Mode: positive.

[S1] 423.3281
50-100%:
165.0909 [C10H13O2+]
15-50%:
166.0921	203.1064 [C13H15O2+]	205.1229 [C13H17O2+]
0-15%:
119.0858 [C9H11+]	133.1008 [C10H13+]	137.0959 [C9H13O+]	147.1182	177.0932	231.1373 [C15H19O2+]
Result: Likely formula C29H42O2 ([M+H]+, ion C29H43O2+). Likely class: Prenol lipids. Estimated probability 0.71. RT = 14.6 min

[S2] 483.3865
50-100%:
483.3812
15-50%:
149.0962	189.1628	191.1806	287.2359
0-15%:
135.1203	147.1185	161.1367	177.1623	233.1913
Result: The ion is C32H51O3+. RT = 14.8 min

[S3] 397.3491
50-100%:
109.0651 [C7H9O+]
15-50%:
97.0659	123.0792
0-15%:
109.1044	119.0855 [C9H11+]	121.1019 [C9H13+]	149.1336	163.1151	177.1287	189.1625
Result: Best ion formula, uncertain: C28H45O+. Likely class: Steroids and steroid derivatives. Estimated probability 0.87. RT = 15.4 min.
Possible structures for C28H44O [M+H]+ (probability): C=CC(C)CCCC(C)C1CCC2C3CCC4=CC(=O)CCC4(C)C3CCC12C, p=0.13; Ergosta-4,24(28)-dien-3-one, C=C(CCC(C)C1CCC2C3CCC4=CC(=O)CCC4(C)C3CCC12C)C(C)C, p=0.09; C=C(C)C(C)CCC(C)C1CCC2C3CCC4=CC(=O)CCC4(C)C3CCC12C, p=0.09; CC(C)=C(C)CCC(C)C1CCC2C3CCC4=CC(=O)CCC4(C)C3CCC12C, p=0.07; CC(C)C(C)C=CC(C)C1CCC2C3CCC4=CC(=O)CCC4(C)C3CCC12C, p=0.05; other, p=0.57

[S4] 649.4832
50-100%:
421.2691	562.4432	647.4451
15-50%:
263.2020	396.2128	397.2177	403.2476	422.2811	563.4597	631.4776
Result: Best ion formula, uncertain: C40H66NaO5+. This ion alone may not settle the call. RT = 15.3 min

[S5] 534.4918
50-100%:
260.2354
15-50%:
256.2617	282.2779 [C18H36NO+]
0-15%:
165.0923	261.2434 [C15H33O3+]	264.2690 [C18H34N+]	265.1071	278.2518	281.2960	299.3074
Result: Probably Cer 34:3;O2, C34H63NO3, as [M+H]+. Estimated probability 0.76. RT = 15.7 min

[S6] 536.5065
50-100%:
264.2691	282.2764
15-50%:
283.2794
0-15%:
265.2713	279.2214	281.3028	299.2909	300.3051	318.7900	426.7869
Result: The ion is C34H66NO3+. RT = 16.3 min

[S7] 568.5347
50-100%:
264.2692 [C18H34N+]
15-50%:
252.2686 [C17H34N+]	265.2723	282.2796 [C18H36NO+]
0-15%:
165.1642	233.2236	283.2805	310.3064	311.3206	532.5065
Result: Likely formula C35H69NO4 ([M+H]+, ion C35H70NO4+). This scan alone may not settle the call. Estimated probability 0.74. RT = 16.2 min.
Possible structures for C35H69NO4 [M+H]+ (probability): CCCCCCCCCCCCCC=CC(O)C(CO)NC(=O)CCCCCCCCCCCCCCCOC, p=0.32; other, p=0.68

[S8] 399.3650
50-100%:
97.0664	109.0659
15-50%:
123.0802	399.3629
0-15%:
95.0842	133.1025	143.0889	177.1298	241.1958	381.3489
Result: The ion is C28H47O+. This scan alone may not settle the call. RT = 16.4 min

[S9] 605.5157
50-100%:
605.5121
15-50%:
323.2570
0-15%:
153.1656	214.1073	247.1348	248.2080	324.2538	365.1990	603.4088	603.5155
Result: Best ion formula, uncertain: C36H70NaO5+. This ion alone may not settle the call. RT = 16.4 min

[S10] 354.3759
50-100%:
354.3750 [C23H48NO+ (precursor)]
15-50%:
284.2946 [C18H38NO+ (loss of C5H10)]
0-15%:
95.0498	102.0950	116.0515	172.1695 [C10H22NO+]	235.1317	239.0878	285.2981	342.9872
Result: Likely amylamine-C18:0, CCCCCCCCCCCCCCCCCC(=O)NCCCCC or a close isomer (C23H47NO, [M+H]+). Estimated probability 0.75. RT = 14.5 min.
Possible structures for C23H47NO [M+H]+ (probability): amylamine-C18:0, CCCCCCCCCCCCCCCCCC(=O)NCCCCC, p=0.13; N-(3-methylbutyl)octadecanamide, CCCCCCCCCCCCCCCCCC(=O)NCCC(C)C, p=0.04; other, p=0.83

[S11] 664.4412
50-100%:
405.3516 [C30H45+]
15-50%:
120.0446 [C7H6NO+]	138.0544 [C7H8NO2+]	189.1631 [C14H21+]	203.1782	213.1645 [C16H21+]	267.2099 [C20H27+]	295.2395	495.2674	527.3864 [C37H51O2+]
Result: Likely formula C44H57NO4 ([M+H]+, ion C44H58NO4+). Estimated probability 0.89. RT = 16.6 min.
Possible structures (probability): Zucchini factor B, CC1(COC(=O)c2ccccc2)CCC2(C)CCC3(C)C4=CCC5C(C)(CCC(OC(=O)c6ccc(N)cc6)C5(C)C)C4=CCC3(C)C2C1 as [M+H]+, p=0.50; 7-Epizucchini factor A, CC1(COC(=O)c2ccccc2)CCC2(C)CCC3(C)C4=C(CCC3(C)C2C1)C1(C)CCC(OC(=O)c2ccc(N)cc2)C(C)(C)C1CC4O as [M+H-H2O]+, p=0.05; other, p=0.45

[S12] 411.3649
50-100%:
109.0660
15-50%:
97.0648 [C6H9O+]	123.0801 [C8H11O+]	149.1324 [C11H17+]	411.3628 [C29H47O+ (precursor)]
0-15%:
109.1015 [C8H13+]	121.1013 [C9H13+]	133.1032	151.0741	185.1318 [C14H17+]
Result: Best ion formula, uncertain: C29H47O+. Estimated probability 0.55. RT = 16.1 min.
Possible structures for C29H46O [M+H]+ (probability): Stigmasta-4,22-dien-3-one, CCC(C=CC(C)C1CCC2C3CCC4=CC(=O)CCC4(C)C3CCC12C)C(C)C, p=0.16; CCC(=CCC(C)C)C(C)C1CCC2C3CCC4=CC(=O)CCC4(C)C3CCC12C, p=0.06; CC=C(CCC(C)C1CCC2C3CCC4=CC(=O)CCC4(C)C3CCC12C)C(C)C, p=0.06; CC(C)=C(C)CCC(C)C1CCC2C3C(C)CC4=CC(=O)CCC4(C)C3CCC12C, p=0.05; other, p=0.67

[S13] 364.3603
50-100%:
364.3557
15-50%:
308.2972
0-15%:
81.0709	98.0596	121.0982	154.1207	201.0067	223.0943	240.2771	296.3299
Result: Best ion formula, uncertain: C24H46NO+. This scan alone may not settle the call. RT = 14.5 min

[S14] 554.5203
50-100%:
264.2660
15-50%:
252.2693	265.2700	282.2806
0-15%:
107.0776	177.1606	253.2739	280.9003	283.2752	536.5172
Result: Best ion formula, uncertain: C34H68NO4+. This scan alone may not settle the call. RT = 16.3 min

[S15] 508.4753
50-100%:
236.2374 [C16H30N+]
15-50%:
224.2384 [C15H30N+]	237.2427	254.2476 [C16H32NO+]
0-15%:
242.2526	252.2645	255.2602	270.2736	283.2697	494.4990
Result: Probably Cer 32:2;O2, C32H61NO3, as [M+H]+. This scan alone may not settle the call. Estimated probability 0.72. RT = 16.0 min

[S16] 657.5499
50-100%:
357.2795 [C24H37O2+]
15-50%:
149.1319 [C11H17+]	215.1804 [C16H23+]	265.2538 [C18H33O+]	275.2032	358.2845
0-15%:
135.1189	201.1628 [C15H21+]	203.1837	263.1994 [C17H27O2+]
Result: Likely formula C42H72O5 ([M+H]+, ion C42H73O5+). Likely class: Steroids and steroid derivatives. Estimated probability 0.77. RT = 15.1 min.
Possible structures for C42H72O5 [M+H]+ (probability): CCCCCCCCC=CCCCCCCCC(=O)OC1CCC2(C)C(CCC3C2CC(O)C2(C)C(C(C)CCC(=O)O)CCC32)C1, p=0.30; CCCCCCCCC=CCCCCCCCC(=O)OC1CCC2(C)C(C1)CC(O)C1C2CCC2(C)C(C(C)CCC(=O)O)CCC12 (in silico), p=0.07; other, p=0.63

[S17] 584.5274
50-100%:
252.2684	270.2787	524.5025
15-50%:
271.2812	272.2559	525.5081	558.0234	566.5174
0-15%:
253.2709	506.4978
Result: Mass differences fit C2H4O2 to 524.5025. Formula candidates: C35H70NO5+, score 0.84. If right, neutral C35H69NO5, [M+H]+. Under C35H70NO5+: fragments: 524.5025 C33H66NO3+, 270.2787 C17H36NO+, 252.2684 C17H34N+. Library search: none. RT = 16.9 min

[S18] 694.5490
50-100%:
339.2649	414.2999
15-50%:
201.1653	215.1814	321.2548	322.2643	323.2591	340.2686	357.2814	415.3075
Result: Best ion formula, uncertain: C44H72NO5+. This scan alone may not settle the call. RT = 15.1 min

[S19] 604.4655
50-100%:
253.2132	334.2421 [C17H36NO3S+]
15-50%:
239.2055	252.2694 [C17H34N+]	335.2419 [C17H35O6+]	348.2588	349.2637	586.4475 [C33H64NO5S+ (loss of H2O)]	587.4520
0-15%:
124.0108
Result: Tentatively CCCCCCCCC=CCCCCC(O)C(=O)NC(CS(=O)(=O)O)C(O)CCCCCCCCCCCCCC or a related isomer (C33H65NO6S, [M+H]+). Likely class: Fatty Acyls. Estimated probability 0.56. RT = 15.2 min

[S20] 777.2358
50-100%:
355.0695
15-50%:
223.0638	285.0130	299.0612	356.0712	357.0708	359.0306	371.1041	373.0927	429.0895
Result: Likely siloxane background ion. Estimated probability 0.95. RT = 15.4 min

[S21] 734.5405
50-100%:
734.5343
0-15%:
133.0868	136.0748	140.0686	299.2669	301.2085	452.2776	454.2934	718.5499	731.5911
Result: Best ion formula, uncertain: C44H73NNaO6+. This ion alone may not settle the call. RT = 15.8 min

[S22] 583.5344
50-100%:
265.2527 [C18H33O+]
15-50%:
149.1325 [C11H17+]	195.1727	247.2428 [C18H31+]	558.0150
0-15%:
121.1016 [C9H13+]	135.1200	191.1806	248.2502	266.2539
Result: Likely formula C36H70O5 ([M+H]+, ion C36H71O5+). Likely class: Fatty Acyls. Estimated probability 0.84. RT = 16.4 min.
Possible structures for C36H70O5 [M+H]+ (probability): 12-(12-hydroxyoctadecanoyloxy)octadecanoic acid, CCCCCCC(O)CCCCCCCCCCC(=O)OC(CCCCCC)CCCCCCCCCCC(=O)O, p=0.31; 12-(7-hydroxyoctadecanoyloxy)octadecanoic acid, CCCCCCCCCCCC(O)CCCCCC(=O)OC(CCCCCC)CCCCCCCCCCC(=O)O, p=0.11; 2-(12-hydroxyoctadecanoyloxy)octadecanoic acid, CCCCCCCCCCCCCCCCC(OC(=O)CCCCCCCCCCC(O)CCCCCC)C(=O)O, p=0.08; 4-(12-hydroxyoctadecanoyloxy)octadecanoic acid, CCCCCCCCCCCCCCC(CCC(=O)O)OC(=O)CCCCCCCCCCC(O)CCCCCC, p=0.03; 12-hydroxyoctadecanoyl 12-hydroxyoctadecanoate, CCCCCCC(O)CCCCCCCCCCC(=O)OC(=O)CCCCCCCCCCC(O)CCCCCC, p=0.03; other, p=0.44

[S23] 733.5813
50-100%:
357.2777 [C24H37O2+]
15-50%:
195.1380 [C12H19O2+]	358.2818	359.2942 [C24H39O2+]	621.4856 [C41H65O4+]
0-15%:
121.0994	135.1160 [C10H15+]	149.1319 [C11H17+]	181.1186	203.1835
Result: Best ion formula, uncertain: C48H77O5+. Likely class: Steroids and steroid derivatives. Estimated probability 0.82. RT = 14.8 min.
Possible structures for C48H76O5 [M+H]+ (probability): CCC=CCC=CCC=CCC=CCC=CCCCCCCCC(=O)OC1CCC2(C)C(CCC3C2CC(O)C2(C)C(C(C)CCC(=O)O)CCC32)C1, p=0.40; other, p=0.60

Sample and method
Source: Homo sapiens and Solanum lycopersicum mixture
Mass spectrometer: maXis
Preparation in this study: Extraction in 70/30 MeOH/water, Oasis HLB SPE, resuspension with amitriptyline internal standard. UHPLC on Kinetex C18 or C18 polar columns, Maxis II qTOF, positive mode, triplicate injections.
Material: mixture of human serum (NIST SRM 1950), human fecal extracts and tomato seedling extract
Serum percent: 25
Extract: 70/30 methanol/water, SPE Oasis HLB
Dataset: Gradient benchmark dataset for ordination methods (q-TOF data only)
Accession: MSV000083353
